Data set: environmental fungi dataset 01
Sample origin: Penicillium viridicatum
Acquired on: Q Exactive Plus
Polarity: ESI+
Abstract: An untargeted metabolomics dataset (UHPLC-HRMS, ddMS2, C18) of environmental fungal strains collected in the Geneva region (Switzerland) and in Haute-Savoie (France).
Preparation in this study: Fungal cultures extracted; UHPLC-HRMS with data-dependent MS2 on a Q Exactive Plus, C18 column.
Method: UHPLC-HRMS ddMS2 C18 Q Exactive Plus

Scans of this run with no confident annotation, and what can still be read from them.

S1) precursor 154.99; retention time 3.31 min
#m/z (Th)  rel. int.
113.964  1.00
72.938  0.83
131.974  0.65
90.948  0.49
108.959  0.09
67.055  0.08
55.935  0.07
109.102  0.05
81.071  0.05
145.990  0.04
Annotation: Reads as inorganic or metal-containing ion.

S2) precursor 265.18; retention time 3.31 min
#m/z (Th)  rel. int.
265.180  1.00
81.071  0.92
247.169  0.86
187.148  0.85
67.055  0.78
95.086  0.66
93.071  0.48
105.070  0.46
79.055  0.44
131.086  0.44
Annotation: Small ions: 131.086 C10H11+, 105.070 C8H9+, 95.086 C7H11+, 93.071 C7H9+, 79.055 C6H7+.

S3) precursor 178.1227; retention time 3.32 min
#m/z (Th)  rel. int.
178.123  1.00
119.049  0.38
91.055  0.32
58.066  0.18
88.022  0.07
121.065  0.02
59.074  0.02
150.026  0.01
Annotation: Small ions: 121.065 C8H9O+, 91.055 C7H7+.

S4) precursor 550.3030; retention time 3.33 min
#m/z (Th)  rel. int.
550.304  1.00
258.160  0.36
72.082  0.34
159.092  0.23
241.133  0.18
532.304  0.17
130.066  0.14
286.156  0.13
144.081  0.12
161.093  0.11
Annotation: Small ions: 161.093 C6H13N2O3+, 159.092 C10H11N2+, 144.081 C10H10N+, 130.066 C9H8N+.

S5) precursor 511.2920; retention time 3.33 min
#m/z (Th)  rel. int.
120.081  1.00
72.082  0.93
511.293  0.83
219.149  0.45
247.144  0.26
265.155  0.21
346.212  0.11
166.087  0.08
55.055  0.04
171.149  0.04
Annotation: Small ions: 166.087 C9H12NO2+, 120.081 C8H10N+.

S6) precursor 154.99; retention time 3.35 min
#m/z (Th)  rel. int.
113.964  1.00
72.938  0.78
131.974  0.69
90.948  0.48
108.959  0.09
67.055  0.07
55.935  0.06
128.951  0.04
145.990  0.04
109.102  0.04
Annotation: Reads as inorganic or metal-containing ion.

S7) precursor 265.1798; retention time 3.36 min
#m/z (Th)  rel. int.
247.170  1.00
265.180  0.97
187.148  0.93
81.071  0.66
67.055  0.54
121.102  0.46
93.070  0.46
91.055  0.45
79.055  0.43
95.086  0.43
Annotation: Small ions: 121.102 C9H13+, 95.086 C7H11+, 93.070 C7H9+, 91.055 C7H7+.

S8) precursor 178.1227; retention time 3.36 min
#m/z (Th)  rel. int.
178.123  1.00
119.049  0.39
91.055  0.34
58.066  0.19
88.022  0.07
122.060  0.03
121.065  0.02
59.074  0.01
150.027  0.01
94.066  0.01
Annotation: Small ions: 122.060 C7H8NO+, 91.055 C7H7+.

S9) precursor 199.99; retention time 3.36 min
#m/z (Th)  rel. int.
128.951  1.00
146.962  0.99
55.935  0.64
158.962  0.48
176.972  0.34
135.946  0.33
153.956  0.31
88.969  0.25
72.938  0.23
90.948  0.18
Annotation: Reads as inorganic or metal-containing ion.

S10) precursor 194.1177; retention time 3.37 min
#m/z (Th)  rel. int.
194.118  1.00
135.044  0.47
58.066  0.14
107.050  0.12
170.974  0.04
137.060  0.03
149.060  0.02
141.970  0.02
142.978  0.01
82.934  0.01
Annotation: Small ions: 107.050 C7H7O+.

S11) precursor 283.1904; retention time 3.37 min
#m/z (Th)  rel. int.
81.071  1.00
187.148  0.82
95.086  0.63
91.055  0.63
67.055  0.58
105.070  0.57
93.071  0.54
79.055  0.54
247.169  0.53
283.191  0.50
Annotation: Small ions: 105.070 C8H9+, 95.086 C7H11+, 93.071 C7H9+, 91.055 C7H7+.

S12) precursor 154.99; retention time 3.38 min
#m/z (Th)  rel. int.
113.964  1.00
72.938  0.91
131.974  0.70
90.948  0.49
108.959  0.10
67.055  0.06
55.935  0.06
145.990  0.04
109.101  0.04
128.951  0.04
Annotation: Reads as inorganic or metal-containing ion.

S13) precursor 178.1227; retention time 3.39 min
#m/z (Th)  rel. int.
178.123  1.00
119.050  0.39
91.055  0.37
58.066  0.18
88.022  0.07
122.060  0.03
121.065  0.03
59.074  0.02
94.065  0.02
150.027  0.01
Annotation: Small ions: 122.060 C7H8NO+, 121.065 C8H9O+, 91.055 C7H7+.

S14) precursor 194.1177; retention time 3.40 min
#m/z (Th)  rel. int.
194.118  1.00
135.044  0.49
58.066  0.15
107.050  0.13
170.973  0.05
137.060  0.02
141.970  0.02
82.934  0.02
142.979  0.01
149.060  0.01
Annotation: Small ions: 107.050 C7H7O+.

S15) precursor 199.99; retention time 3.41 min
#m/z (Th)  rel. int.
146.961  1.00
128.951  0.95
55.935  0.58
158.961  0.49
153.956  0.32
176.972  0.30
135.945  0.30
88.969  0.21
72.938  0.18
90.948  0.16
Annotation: Reads as inorganic or metal-containing ion.

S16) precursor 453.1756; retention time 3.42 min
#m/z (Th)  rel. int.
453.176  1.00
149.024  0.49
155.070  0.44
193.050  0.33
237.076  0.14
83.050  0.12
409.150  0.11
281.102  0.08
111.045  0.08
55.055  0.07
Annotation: Small ions: 155.070 C8H11O3+, 111.045 C6H7O2+.

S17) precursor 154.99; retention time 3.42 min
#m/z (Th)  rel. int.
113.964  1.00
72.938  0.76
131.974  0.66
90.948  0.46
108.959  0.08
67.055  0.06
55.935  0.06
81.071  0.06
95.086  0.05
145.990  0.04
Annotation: Reads as inorganic or metal-containing ion.

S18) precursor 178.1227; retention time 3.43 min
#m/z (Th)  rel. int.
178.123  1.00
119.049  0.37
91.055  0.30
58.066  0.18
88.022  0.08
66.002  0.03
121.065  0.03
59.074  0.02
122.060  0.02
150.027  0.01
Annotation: Small ions: 121.065 C8H9O+, 91.055 C7H7+.

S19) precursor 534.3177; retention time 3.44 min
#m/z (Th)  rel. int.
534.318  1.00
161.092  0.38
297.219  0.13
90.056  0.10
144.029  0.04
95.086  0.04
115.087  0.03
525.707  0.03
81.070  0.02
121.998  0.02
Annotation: Small ions: 161.092 C6H13N2O3+, 115.087 C5H11N2O+, 95.086 C7H11+, 90.056 C3H8NO2+, 81.070 C6H9+.

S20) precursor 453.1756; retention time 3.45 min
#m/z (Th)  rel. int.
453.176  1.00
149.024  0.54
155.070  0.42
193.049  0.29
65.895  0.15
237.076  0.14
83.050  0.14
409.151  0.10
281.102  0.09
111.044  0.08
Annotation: Small ions: 155.070 C8H11O3+, 111.044 C6H7O2+, 83.050 C5H7O+.

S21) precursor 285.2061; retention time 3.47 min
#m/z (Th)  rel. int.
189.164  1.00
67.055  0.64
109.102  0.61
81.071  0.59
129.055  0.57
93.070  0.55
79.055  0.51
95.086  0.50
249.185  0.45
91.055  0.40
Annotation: Small ions: 129.055 C6H9O3+, 109.102 C8H13+, 95.086 C7H11+, 93.070 C7H9+.

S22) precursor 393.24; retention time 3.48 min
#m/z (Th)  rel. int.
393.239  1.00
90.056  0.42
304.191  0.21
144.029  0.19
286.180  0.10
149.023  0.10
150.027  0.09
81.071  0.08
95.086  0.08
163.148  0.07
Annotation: Small ions: 163.148 C12H19+, 149.023 C8H5O3+, 95.086 C7H11+, 90.056 C3H8NO2+.

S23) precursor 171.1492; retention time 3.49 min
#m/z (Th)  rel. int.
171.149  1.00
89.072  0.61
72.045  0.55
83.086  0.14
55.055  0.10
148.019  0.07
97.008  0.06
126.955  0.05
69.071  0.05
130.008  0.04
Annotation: Small ions: 89.072 C3H9N2O+, 83.086 C6H11+.

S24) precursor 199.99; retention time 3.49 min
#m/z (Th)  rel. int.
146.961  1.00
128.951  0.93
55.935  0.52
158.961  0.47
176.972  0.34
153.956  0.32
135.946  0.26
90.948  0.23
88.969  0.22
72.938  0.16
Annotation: Reads as inorganic or metal-containing ion.

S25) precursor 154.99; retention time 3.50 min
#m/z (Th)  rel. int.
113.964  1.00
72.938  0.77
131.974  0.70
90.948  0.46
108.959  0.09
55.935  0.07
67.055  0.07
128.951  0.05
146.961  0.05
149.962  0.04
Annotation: Reads as inorganic or metal-containing ion.

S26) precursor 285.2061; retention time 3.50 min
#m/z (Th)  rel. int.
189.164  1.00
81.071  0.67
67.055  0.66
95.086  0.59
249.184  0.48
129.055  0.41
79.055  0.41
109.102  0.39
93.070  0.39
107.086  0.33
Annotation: Small ions: 129.055 C6H9O3+, 109.102 C8H13+, 107.086 C8H11+, 95.086 C7H11+, 93.070 C7H9+, 79.055 C6H7+.

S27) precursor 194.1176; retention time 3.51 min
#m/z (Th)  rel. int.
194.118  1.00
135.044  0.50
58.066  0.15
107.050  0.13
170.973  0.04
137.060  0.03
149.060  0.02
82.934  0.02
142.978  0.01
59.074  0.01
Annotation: Small ions: 137.060 C8H9O2+, 107.050 C7H7O+.

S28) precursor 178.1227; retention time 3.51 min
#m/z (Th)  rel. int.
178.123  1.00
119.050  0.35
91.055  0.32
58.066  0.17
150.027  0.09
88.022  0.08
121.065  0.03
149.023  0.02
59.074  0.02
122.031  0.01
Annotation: Small ions: 121.065 C8H9O+, 91.055 C7H7+.

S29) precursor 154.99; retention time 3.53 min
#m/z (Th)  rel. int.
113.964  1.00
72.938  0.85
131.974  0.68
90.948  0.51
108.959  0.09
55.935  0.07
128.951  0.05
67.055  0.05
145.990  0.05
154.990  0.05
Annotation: Reads as inorganic or metal-containing ion.

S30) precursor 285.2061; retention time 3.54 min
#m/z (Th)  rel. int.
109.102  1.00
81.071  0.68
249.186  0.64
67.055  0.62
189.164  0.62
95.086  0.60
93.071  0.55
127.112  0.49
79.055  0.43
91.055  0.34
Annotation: Small ions: 127.112 C8H15O+, 109.102 C8H13+, 95.086 C7H11+, 93.071 C7H9+.

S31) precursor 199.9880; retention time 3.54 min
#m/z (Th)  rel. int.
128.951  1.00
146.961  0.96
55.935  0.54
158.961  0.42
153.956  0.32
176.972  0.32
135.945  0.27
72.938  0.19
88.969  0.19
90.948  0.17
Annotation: Reads as inorganic or metal-containing ion.

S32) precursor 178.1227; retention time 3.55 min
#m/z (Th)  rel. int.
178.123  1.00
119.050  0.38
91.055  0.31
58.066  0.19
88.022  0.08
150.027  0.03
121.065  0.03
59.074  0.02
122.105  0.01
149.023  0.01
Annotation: Small ions: 121.065 C8H9O+, 91.055 C7H7+.

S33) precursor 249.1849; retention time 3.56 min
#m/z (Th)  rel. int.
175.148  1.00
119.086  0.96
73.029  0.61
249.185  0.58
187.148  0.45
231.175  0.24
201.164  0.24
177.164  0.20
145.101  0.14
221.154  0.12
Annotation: Small ions: 145.101 C11H13+, 119.086 C9H11+.

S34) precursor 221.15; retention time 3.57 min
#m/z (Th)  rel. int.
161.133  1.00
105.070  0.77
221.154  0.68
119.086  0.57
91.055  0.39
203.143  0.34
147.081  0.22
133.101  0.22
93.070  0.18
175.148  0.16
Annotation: No annotation.
